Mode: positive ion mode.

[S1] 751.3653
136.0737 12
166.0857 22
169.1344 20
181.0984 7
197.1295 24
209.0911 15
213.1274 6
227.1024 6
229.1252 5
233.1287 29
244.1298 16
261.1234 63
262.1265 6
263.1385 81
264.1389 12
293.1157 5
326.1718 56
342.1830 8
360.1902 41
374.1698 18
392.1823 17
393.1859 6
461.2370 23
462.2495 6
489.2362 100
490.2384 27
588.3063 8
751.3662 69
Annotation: [M+H]+ of C38H50N6O10; probably CC(C)C(NC(=O)C1CCCN1C(=O)C(N)Cc1ccc(O)cc1)C(=O)NC(CCC(=O)O)C(=O)N1CCCC1C(=O)NC(Cc1ccccc1)C(=O)O or a near isomer. Class: Carboxylic acids and derivatives. Estimated probability 0.77. Observed at 217 s.
Candidates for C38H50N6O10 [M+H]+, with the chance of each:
- 77% CC(C)C(NC(=O)C1CCCN1C(=O)C(N)Cc1ccc(O)cc1)C(=O)NC(CCC(=O)O)C(=O)N1CCCC1C(=O)NC(Cc1ccccc1)C(=O)O
- 23% something else

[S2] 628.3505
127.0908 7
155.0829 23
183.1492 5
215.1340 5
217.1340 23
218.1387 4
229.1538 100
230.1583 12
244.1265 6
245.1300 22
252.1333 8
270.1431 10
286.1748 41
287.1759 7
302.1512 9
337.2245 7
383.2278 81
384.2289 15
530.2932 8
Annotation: Best ion formula, uncertain: C32H47N6O7+. The selected precursor is its M+1 isotope peak. Estimated probability 0.68. Observed at 218 s.

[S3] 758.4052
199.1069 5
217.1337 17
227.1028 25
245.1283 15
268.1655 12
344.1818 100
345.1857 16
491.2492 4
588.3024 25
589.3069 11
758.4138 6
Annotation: Likely formula C37H55N7O10 ([M+H]+, ion C37H56N7O10+). Class: Carboxylic acids and derivatives. Estimated probability 0.88. Observed at 219 s.
Candidates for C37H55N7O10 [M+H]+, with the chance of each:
- 22% CC(NC(=O)C(N)C(C)C)C(=O)N1CCCC1C(=O)NC(Cc1ccccc1)C(=O)N1CCCC1C(=O)NC(CCC(=O)O)C(=O)NC(C(=O)O)C(C)C (in silico)
- 78% something else

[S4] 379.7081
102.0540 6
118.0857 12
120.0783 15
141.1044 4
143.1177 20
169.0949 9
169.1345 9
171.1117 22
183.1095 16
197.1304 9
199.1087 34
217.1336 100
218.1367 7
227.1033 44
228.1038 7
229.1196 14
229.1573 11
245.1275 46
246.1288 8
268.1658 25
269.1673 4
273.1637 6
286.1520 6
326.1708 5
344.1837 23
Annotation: Fragments with one fitting formula: 118.0857 C5H12NO2+, 102.0540 C4H8NO2+. No confident formula. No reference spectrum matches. Observed at 219 s.

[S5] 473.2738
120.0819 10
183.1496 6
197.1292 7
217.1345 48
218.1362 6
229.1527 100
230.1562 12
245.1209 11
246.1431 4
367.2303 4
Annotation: Likely formula C25H36N4O5 ([M+H]+, ion C25H37N4O5+). Class: Polypeptides. This scan alone may not settle the call. Estimated probability 0.93. Observed at 219 s.
Candidates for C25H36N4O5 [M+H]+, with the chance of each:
- 17% CCC(C)C(NC(=O)C1CCCN1C(=O)C(Cc1ccccc1)NC(=O)C1CCCN1)C(=O)O (in silico)
- 3% CC(C)CC(NC(=O)C1CCCN1C(=O)C(Cc1ccccc1)NC(=O)C1CCCN1)C(=O)O (in silico)
- 80% something else

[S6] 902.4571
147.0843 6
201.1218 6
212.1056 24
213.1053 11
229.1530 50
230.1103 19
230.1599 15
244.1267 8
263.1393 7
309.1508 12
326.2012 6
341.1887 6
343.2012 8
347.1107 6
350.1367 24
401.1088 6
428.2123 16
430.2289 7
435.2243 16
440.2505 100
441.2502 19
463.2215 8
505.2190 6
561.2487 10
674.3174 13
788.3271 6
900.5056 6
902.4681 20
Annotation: Likely formula C42H63N9O13 ([M+H]+, ion C42H64N9O13+). This scan alone may not settle the call. Estimated probability 0.86. Observed at 219 s.
Candidates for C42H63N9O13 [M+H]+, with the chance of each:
- 22% CCC(C)C(NC(=O)C1CCCN1C(=O)C(CC(N)=O)NC(=O)C1CCCN1C(=O)C(NC(=O)C(CC(=O)O)NC(=O)C(CO)NC(=O)C(N)Cc1ccccc1)C(C)CC)C(=O)O
- 78% something else

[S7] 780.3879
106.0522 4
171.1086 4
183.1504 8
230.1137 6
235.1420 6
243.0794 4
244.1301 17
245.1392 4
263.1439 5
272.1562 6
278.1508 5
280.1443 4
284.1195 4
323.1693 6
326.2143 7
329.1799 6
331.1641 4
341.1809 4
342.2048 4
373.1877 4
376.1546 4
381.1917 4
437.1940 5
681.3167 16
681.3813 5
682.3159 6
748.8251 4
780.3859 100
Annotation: Likely formula C37H55N7O10 ([M+Na]+, ion C37H55N7NaO10+). Another ion of the same compound would help confirm this. Estimated probability 0.81. Observed at 220 s.

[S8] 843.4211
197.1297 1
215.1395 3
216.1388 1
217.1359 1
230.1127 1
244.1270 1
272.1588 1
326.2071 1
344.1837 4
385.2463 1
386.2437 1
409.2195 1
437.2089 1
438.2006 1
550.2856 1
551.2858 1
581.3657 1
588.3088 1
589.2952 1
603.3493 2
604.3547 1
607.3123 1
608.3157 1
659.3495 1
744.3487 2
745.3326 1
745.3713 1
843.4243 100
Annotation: Likely formula C38H60N8O12 ([M+Na]+, ion C38H60N8NaO12+). Another ion of the same compound would help confirm this. Estimated probability 0.87. Observed at 222 s.

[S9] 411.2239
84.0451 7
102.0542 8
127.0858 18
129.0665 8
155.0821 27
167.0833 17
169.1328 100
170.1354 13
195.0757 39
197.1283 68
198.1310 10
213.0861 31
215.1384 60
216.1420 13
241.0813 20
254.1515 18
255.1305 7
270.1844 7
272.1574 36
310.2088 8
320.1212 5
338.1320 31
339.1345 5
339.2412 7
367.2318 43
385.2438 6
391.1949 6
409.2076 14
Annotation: Losses from the precursor: CO2 to 367.2318. Fragments with one fitting formula: 102.0542 C4H8NO2+, 84.0451 C4H6NO+. Ranked ion formulas (unconfirmed): C19H31N4O6+ (score 0.09, explains 90%). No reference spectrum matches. Observed at 222 s.

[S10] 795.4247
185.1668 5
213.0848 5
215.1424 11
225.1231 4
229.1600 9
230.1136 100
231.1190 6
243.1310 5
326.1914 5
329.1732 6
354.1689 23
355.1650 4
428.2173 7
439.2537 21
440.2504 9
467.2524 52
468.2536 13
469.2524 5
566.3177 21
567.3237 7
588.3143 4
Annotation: Likely formula C36H58N8O12 ([M+H]+, ion C36H59N8O12+). Estimated probability 0.75. Observed at 222 s.
Candidates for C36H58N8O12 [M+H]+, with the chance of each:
- 8% CCC(C)C(NC(=O)C(CCC(=O)O)NC(=O)C(CC(C)C)NC(=O)C1CCC(=O)N1)C(=O)NC(C(=O)N1CCCC1C(=O)NC(CC(N)=O)C(=O)O)C(C)C (in silico)
- 3% CCC(C)C(NC(=O)C1CCC(=O)N1)C(=O)NC(CCC(=O)O)C(=O)NC(C(=O)NC(C(=O)N1CCCC1C(=O)NC(CC(N)=O)C(=O)O)C(C)C)C(C)CC (in silico)
- 89% something else

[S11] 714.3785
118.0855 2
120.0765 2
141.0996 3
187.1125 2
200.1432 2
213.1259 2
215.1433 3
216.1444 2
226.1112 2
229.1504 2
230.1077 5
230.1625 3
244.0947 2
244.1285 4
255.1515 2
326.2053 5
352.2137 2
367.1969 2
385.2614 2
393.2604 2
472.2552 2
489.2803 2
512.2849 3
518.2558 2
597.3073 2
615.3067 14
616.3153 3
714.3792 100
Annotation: Fragments with one fitting formula: 118.0855 C5H12NO2+. No confident formula. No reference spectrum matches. Observed at 223 s.

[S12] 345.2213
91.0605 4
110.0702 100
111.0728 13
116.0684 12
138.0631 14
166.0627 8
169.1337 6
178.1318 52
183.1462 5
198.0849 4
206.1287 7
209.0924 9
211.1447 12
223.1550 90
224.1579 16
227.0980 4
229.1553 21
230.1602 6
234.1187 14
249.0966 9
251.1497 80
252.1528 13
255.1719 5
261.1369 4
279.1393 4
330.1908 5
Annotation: Probably not a sample metabolite as such: magnesium adduct ion, MgC13H34N2O5Na+. Estimated probability 0.51. Observed at 223 s.

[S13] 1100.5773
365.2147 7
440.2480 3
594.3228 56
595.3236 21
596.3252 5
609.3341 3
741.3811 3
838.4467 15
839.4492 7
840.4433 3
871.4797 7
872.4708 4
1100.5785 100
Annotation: The ion is C55H78N11O13+. Observed at 230 s.

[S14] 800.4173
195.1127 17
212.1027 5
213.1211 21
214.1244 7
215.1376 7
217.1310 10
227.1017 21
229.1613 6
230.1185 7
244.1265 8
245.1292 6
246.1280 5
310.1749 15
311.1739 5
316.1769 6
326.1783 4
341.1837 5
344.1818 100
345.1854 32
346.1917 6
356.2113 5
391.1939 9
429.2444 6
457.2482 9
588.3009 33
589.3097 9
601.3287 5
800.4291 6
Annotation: Likely formula C39H57N7O11 ([M+H]+, ion C39H58N7O11+). Class: Carboxylic acids and derivatives. Estimated probability 0.90. Observed at 232 s.

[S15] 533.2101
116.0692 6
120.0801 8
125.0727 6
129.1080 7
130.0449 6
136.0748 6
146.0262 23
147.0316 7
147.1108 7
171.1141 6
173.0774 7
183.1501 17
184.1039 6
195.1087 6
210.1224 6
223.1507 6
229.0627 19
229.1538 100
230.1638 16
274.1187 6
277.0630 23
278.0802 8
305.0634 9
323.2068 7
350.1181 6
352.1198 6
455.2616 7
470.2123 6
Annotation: Fragments with one fitting formula: 125.0727 C6H9N2O+, 116.0692 C5H10NO2+. No confident formula. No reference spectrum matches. Observed at 236 s.

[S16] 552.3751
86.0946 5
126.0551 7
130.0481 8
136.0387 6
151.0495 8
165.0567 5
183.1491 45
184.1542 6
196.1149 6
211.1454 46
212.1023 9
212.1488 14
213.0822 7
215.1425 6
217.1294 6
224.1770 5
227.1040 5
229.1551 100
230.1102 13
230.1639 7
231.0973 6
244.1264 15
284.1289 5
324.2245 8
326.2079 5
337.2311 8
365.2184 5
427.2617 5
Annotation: Likely formula C28H49N5O6 ([M+H]+, ion C28H50N5O6+). Estimated probability 0.85. Observed at 239 s.
Candidates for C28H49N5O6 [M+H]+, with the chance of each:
- 11% CC(C)CC(N)C(=O)N1CCCC1C(=O)NC(CC(C)C)C(=O)N1CCCC1C(=O)NC(CC(C)C)C(=O)O
- 4% CCC(C)C(N)C(=O)N1CCCC1C(=O)NC(C(=O)N1CCCC1C(=O)NC(C(=O)O)C(C)CC)C(C)CC (in silico)
- 85% something else

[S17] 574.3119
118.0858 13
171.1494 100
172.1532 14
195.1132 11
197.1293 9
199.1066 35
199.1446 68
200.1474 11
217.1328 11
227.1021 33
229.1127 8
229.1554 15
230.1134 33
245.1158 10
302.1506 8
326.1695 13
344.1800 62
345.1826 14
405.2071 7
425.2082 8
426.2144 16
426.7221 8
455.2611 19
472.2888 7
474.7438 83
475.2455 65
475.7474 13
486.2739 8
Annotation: Fragments with one fitting formula: 118.0858 C5H12NO2+. No confident formula. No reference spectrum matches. Observed at 241 s.

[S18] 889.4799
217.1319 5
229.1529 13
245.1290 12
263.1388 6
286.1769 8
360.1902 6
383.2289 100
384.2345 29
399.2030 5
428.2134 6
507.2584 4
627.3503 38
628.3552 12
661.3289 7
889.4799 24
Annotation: Tentatively CCC(C)C(NC(=O)C1CCCN1C(=O)CNC(=O)C1CCCN1C(=O)C(Cc1ccccc1)NC(=O)C1CCCN1C(=O)C(Cc1ccc(O)cc1)NC(=O)C(N)C(C)C)C(=O)O or a related isomer (C46H64N8O10, [M+H]+). Class: Carboxylic acids and derivatives. Estimated probability 0.51. Observed at 242 s.
Candidates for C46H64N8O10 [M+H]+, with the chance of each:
- 38% CCC(C)C(NC(=O)C1CCCN1C(=O)CNC(=O)C1CCCN1C(=O)C(Cc1ccccc1)NC(=O)C1CCCN1C(=O)C(Cc1ccc(O)cc1)NC(=O)C(N)C(C)C)C(=O)O
- 62% something else

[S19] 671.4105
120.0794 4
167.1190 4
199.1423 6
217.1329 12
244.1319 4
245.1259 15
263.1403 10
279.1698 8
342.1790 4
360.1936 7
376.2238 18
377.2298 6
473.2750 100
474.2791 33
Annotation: Tentatively CC(C)CC(NC(=O)C(Cc1ccccc1)NC(=O)C1CCCN1C(=O)C1CCCN1C(=O)C(NC(=O)C(N)C(C)C)C(C)C)C(=O)O or a related isomer (C35H54N6O7, [M+H]+). Class: Polypeptides. Estimated probability 0.57. Observed at 243 s.
Candidates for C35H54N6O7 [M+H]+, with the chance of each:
- 57% CC(C)CC(NC(=O)C(Cc1ccccc1)NC(=O)C1CCCN1C(=O)C1CCCN1C(=O)C(NC(=O)C(N)C(C)C)C(C)C)C(=O)O
- 5% CCC(C)C(NC(=O)C(Cc1ccccc1)NC(=O)C1CCCN1C(=O)C1CCCN1C(=O)C(NC(=O)C(N)C(C)C)C(C)C)C(=O)O (in silico)
- 38% something else

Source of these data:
Acquired on: maXis
Setting: bioreactor
Treatment: Leucochoic acid
Time: 6 h
Title: Bile Acid Bioreactor Samples
